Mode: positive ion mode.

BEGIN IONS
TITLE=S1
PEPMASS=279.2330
81.0709 28
91.0558 12
93.0683 25
95.0498 9 C6H7O+ loss of C12H24O
95.0855 100 C7H11+ loss of C11H20O2
96.0900 12
105.0694 18 C8H9+ loss of C10H22O2
107.0859 19 C8H11+ loss of C10H20O2
109.1010 71 C8H13+ loss of C10H18O2
117.0707 11 C9H9+ loss of C9H22O2
119.0824 14
121.1015 24 C9H13+ loss of C9H18O2
123.1155 22
131.0850 11 C10H11+ loss of C8H20O2
133.1002 10
135.1165 24 C10H15+ loss of C8H16O2
137.1308 11
147.1162 13 C11H15+ loss of C7H16O2
149.1320 10 C11H17+ loss of C7H14O2
159.1163 17
187.1482 12
219.0524 8
END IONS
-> Likely the lipid FA 18:3 (C18H30O2, [M+H]+). Retention 588 s.

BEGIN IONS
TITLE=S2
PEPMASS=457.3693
107.0838 6
109.0993 6
119.0858 8 C9H11+
133.1012 12 C10H13+
135.1167 8 C10H15+
147.1183 11
149.1322 10 C11H17+
159.1162 6 C12H15+
161.1306 11
163.1464 14
177.1652 6
189.1635 32 C14H21+
190.1665 6
191.1799 56 C14H23+
192.1840 9
201.1602 6
203.1794 100 C15H23+
204.1820 14
205.1941 8 C15H25+
217.1949 6 C16H25+
249.1853 12 C16H25O2+
436.2801 6
END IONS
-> Tentatively Oleanolic acid, CC1(C)CCC2(C(=O)O)CCC3(C)C(=CCC4C5(C)CCC(O)C(C)(C)C5CCC43C)C2C1 or a related isomer (C30H48O3, [M+H]+). Class: Prenol lipids. Retention 594 s.
Possible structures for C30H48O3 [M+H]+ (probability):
Oleanolic acid, CC1(C)CCC2(C(=O)O)CCC3(C)C(=CCC4C5(C)CCC(O)C(C)(C)C5CCC43C)C2C1: 11%
Ursolic acid, CC1CCC2(C(=O)O)CCC3(C)C(=CCC4C5(C)CCC(O)C(C)(C)C5CCC43C)C2C1C: 11%
Katonic acid, CC1(C(=O)O)CCC2(C)CCC3(C)C(=CCC4C5(C)CCC(O)C(C)(C)C5CCC43C)C2C1: 7%
Ursolic acid (Malol), CC1CC(C(=O)O)C2CCC3(C)C(=CCC4C5(C)CCC(O)C(C)(C)C5CCC43C)C2C1C: 5%
Oleanolic Acid (Caryophyllin), CC1(C)CC(C(=O)O)C2CCC3(C)C(=CCC4C5(C)CCC(O)C(C)(C)C5CCC43C)C2C1: 5%
not listed: 61%

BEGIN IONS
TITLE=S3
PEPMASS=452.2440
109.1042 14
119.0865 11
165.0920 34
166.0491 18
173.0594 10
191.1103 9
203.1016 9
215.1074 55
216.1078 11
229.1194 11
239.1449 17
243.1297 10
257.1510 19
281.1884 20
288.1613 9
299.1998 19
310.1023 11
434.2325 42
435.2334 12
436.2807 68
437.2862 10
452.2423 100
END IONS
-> Precursor loses H2O to 434.2325. Retention 596 s.

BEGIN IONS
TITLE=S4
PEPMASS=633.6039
81.0716 11
95.0853 94 C7H11+
96.0879 9
97.1021 39 C7H13+
109.1008 100 C8H13+
110.1054 12
111.1174 42 C8H15+
123.1168 68 C9H15+
124.1192 9
125.1323 16 C9H17+
137.1326 43 C10H17+
151.1474 16 C11H19+
165.1637 10 C12H21+
193.1934 8
207.2092 14
221.2251 8
263.2726 68 C19H35+
264.2752 18
281.2835 63 C19H37O+
282.2866 16
299.2930 37 C19H39O2+
300.2969 7
END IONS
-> Best ion formula, uncertain: C38H81O6+. Another ion of the same compound would help confirm this. Retention 592 s.

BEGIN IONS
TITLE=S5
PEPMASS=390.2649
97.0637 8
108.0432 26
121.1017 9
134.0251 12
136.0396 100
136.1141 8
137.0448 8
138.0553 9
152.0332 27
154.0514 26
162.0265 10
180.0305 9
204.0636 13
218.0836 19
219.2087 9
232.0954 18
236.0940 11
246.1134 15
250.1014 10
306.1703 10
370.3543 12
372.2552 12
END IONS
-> Composition C23H36NO4+; not identified further. Retention 603 s.

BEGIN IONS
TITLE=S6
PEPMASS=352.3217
81.0717 21
95.0493 26 C6H7O+
95.0865 100 C7H11+
105.0705 20 C8H9+
107.0840 31
109.0672 15
109.1021 92 C8H13+
121.1001 23
123.1174 57 C9H15+
133.1054 16
135.1151 16
137.1322 15 C10H17+
141.1285 20
145.1012 19 C11H13+
147.1172 15 C11H15+
153.1269 15 C10H17O+ loss of C12H25NO
169.1605 17
191.1772 15
195.1705 31
209.1915 17
335.2928 32 C22H39O2+ loss of NH3
336.2967 15
END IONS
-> Best ion formula, uncertain: C22H42NO2+. A better scan would help confirm this. Retention 598 s.

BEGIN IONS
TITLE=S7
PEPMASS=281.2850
80.0580 8
81.0711 22
83.0827 6
93.0556 5
93.0736 5
94.0726 4
94.9685 5
95.0858 100 C7H11+ loss of C12H26O
96.0892 12
97.1042 10
109.1012 59 C8H13+ loss of C11H24O
122.0957 5
123.1217 11
131.0863 8
137.1200 5
137.1356 11
137.9672 5
155.9733 5
173.0459 7
208.8922 5
219.0345 5
236.8716 7
END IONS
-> Ion C19H37O+, likely [M+H]+ of C19H36O; structure open. A better scan would help confirm this. Retention 591 s.

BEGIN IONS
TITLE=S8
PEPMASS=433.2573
81.0719 5
96.0933 5
105.0700 5 C8H9+
107.0844 16
109.1004 11 C8H13+
121.1037 9
135.1190 6
146.9798 5
149.1338 8
151.0760 98 C9H11O2+
152.0797 17
165.0960 10
177.0905 5 C11H13O2+
249.2228 5
291.2302 6 C17H32NaO2+ loss of C6H6O4
313.2148 5
352.2514 4
365.2108 5
373.1761 5
373.2330 60
374.2442 11
433.2542 100 C23H38NaO6+ precursor
END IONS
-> Best ion formula, uncertain: C23H38NaO6+. A better scan would help confirm this. Retention 601 s.

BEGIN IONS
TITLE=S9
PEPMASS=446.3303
95.0502 4
119.0496 15 C8H7O+
121.1029 4
123.0464 17
136.0759 100 C8H10NO+
137.0817 15
138.1340 3
147.0425 17
149.0994 16
165.0551 71 C9H9O3+
165.0893 16
166.0603 8
167.0807 4
182.0806 38 C9H12NO3+
183.0872 4
191.1091 4
221.9505 3
268.1964 4
347.0934 4
443.2776 4
443.3338 7
444.3365 6
END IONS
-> Composition C27H44NO4+; not identified further. Class: Carboxylic acids and derivatives. A better scan would help confirm this. Retention 597 s.

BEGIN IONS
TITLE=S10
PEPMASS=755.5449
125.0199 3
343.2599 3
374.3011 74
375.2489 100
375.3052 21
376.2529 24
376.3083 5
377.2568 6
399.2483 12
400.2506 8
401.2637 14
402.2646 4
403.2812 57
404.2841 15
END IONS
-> Ranked ion formulas (unconfirmed): C41H75N2O10+ (98% of fragment height). Retention 597 s.

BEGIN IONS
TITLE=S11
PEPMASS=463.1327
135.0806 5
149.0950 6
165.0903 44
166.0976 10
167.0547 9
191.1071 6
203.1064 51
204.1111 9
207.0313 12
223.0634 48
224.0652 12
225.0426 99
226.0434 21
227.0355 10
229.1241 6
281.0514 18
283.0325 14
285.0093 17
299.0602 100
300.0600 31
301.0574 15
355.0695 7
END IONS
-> Low-mass fragments fit 135.0806 C9H11O+. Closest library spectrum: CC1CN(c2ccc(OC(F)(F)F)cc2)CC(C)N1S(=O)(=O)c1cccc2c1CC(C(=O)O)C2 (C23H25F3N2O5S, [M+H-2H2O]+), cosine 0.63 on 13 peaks; too weak to name it. Retention 602 s.

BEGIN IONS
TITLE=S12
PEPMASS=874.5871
201.1633 3
208.0623 6
215.1774 3
321.2556 4
335.1908 2
339.2676 12 C24H35O+
340.2711 4
354.1707 3
357.2780 11 C24H37O2+
358.2833 2
403.2816 3
464.2821 100
465.2855 24
466.2845 6
820.5511 6
821.5576 3
END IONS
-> Tentatively CC(CCC(=O)OC1CCC2(C)C(C1)CC(O)C1C2CCC2(C)C(C(C)CCC(=O)NCCS(=O)(=O)O)CCC12)C1CCC2C3C(O)CC4CC(O)CCC4(C)C3CCC12C or a related isomer (C50H83NO9S, [M+H]+). Class: Steroids and steroid derivatives. Retention 596 s.
Possible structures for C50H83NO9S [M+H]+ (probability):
CC(CCC(=O)OC1CCC2(C)C(CCC3C2CC(O)C2(C)C(C(C)CCC(=O)NCCS(=O)(=O)O)CCC32)C1)C1CCC2C3C(O)CC4CC(O)CCC4(C)C3CCC12C: 21%
CC(CCC(=O)OC1CCC2(C)C(C1)CC(O)C1C2CCC2(C)C(C(C)CCC(=O)NCCS(=O)(=O)O)CCC12)C1CCC2C3C(O)CC4CC(O)CCC4(C)C3CCC12C: 15%
CC(CCC(=O)OC1CCC2(C)C(CCC3C2CC(O)C2(C)C(C(C)CCC(=O)NCCS(=O)(=O)O)CCC32)C1)C1CCC2C3CCC4CC(O)CCC4(C)C3CC(O)C12C (in silico): 4%
CC(CCC(=O)OC1CC2CC(O)CCC2(C)C2CCC3(C)C(C(C)CCC(=O)NCCS(=O)(=O)O)CCC3C12)C1CCC2C3C(O)CC4CC(O)CCC4(C)C3CCC12C: 3%
not listed: 57%

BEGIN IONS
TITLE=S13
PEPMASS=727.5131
375.2494 100 C21H36NaO4+
376.2527 21
377.2634 10
END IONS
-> Best ion formula, uncertain: C42H72NaO8+. Retention 588 s.

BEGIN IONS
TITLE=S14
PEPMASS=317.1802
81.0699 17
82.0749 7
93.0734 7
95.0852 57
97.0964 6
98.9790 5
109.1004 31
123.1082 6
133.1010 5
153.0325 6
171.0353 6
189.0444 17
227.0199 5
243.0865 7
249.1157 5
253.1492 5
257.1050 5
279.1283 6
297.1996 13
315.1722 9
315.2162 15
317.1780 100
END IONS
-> Low-mass fragments fit 109.1004 C8H13+, 95.0852 C7H11+, 81.0699 C6H9+. Retention 589 s.

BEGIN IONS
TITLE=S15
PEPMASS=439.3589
95.0862 8 C7H11+
109.1002 17 C8H13+
119.0855 14 C9H11+
121.0998 16
133.1015 8 C10H13+
135.1168 18 C10H15+
147.1160 16 C11H15+
149.1311 12
153.0908 8 C9H13O2+
161.1289 10
163.1478 16 C12H19+
187.1481 9 C14H19+
189.1627 50
190.1647 9
191.1791 37 C14H23+
201.1626 29
203.1792 100 C15H23+
204.1835 12
205.1965 17
215.1795 12 C16H23+
217.1923 12
235.1675 8
END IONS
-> Composition C30H47O2+; not identified further. A better scan would help confirm this. Retention 594 s.

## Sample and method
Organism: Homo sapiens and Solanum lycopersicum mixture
Acquired on: maXis
Serum percent: 25
Extract: 70/30 methanol/water, SPE Oasis HLB
Material: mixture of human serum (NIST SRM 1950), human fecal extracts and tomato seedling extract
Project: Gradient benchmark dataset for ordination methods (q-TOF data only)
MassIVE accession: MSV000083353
